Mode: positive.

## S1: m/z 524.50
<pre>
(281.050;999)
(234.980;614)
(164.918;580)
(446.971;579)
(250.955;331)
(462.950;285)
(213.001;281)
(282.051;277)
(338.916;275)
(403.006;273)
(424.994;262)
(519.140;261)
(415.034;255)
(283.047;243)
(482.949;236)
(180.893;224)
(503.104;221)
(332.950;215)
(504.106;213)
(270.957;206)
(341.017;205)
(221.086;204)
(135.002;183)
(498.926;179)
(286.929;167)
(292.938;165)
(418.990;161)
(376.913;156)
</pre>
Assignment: Likely siloxane background ion. A better scan would help confirm this. (p = 0.93). Eluted at 151 s.

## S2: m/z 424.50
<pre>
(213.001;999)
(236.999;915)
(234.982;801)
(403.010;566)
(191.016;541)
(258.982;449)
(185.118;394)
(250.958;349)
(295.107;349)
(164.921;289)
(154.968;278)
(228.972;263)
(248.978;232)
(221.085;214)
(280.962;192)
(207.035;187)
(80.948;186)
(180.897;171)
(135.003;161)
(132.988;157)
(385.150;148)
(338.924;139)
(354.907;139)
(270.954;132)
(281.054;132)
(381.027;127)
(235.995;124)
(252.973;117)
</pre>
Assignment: Likely siloxane background ion. A better scan would help confirm this. (p = 0.93). Eluted at 153 s.

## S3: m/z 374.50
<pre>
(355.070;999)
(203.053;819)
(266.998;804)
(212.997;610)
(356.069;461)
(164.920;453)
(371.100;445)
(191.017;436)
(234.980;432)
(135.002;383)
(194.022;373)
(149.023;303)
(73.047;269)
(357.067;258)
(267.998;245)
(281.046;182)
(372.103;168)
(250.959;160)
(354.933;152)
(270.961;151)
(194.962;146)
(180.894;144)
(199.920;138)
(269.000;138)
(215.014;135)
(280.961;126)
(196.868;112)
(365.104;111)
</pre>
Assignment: Likely siloxane background ion. A better scan would help confirm this. (p = 0.93). Eluted at 153 s.

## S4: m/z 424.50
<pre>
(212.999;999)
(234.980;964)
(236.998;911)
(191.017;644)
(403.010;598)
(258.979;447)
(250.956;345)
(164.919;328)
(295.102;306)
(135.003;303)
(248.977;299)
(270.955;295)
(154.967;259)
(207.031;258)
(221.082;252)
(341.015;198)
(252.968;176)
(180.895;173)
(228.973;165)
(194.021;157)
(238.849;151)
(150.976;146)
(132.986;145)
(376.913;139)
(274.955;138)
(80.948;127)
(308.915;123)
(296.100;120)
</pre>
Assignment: Likely siloxane background ion. A better scan would help confirm this. (p = 0.93). Eluted at 153 s.

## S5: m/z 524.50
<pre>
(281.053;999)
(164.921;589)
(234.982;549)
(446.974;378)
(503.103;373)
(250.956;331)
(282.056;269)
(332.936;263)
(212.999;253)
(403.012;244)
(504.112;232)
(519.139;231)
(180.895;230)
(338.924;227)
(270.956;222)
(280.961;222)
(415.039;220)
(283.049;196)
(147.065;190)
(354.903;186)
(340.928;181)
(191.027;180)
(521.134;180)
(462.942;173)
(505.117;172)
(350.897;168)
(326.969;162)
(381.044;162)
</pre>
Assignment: Likely siloxane background ion. A better scan would help confirm this. (p = 0.93). Eluted at 154 s.

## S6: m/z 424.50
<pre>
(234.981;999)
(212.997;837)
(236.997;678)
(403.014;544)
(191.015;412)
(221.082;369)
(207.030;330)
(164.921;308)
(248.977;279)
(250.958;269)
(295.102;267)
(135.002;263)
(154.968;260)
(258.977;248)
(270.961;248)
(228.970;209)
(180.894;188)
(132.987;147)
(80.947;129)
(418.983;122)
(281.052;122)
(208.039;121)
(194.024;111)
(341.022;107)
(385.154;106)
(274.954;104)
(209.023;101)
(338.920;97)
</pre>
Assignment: Likely siloxane background ion. A better scan would help confirm this. (p = 0.93). Eluted at 152 s.

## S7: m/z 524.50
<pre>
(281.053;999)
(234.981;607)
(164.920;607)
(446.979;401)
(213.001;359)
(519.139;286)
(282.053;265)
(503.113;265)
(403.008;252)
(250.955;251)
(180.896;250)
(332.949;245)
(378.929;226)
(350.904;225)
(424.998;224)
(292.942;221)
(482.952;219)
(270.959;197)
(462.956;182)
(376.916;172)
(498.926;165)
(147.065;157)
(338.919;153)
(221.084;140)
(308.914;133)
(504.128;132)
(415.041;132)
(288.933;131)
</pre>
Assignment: Likely siloxane background ion. A better scan would help confirm this. (p = 0.93). Eluted at 152 s.

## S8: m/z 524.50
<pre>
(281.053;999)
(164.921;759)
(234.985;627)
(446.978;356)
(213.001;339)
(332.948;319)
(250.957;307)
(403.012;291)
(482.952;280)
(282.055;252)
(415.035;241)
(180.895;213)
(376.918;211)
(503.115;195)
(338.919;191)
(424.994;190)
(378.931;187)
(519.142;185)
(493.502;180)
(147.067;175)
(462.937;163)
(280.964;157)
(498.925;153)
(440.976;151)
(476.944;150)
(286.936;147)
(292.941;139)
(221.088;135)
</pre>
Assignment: Likely siloxane background ion. A better scan would help confirm this. (p = 0.93). Eluted at 153 s.

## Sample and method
Source: Homo sapiens
MS platform: TripleTOF 5600+
Material: serum
Method: SWATH positive mode
Clinical group: NASH with hepatocellular carcinoma
Project: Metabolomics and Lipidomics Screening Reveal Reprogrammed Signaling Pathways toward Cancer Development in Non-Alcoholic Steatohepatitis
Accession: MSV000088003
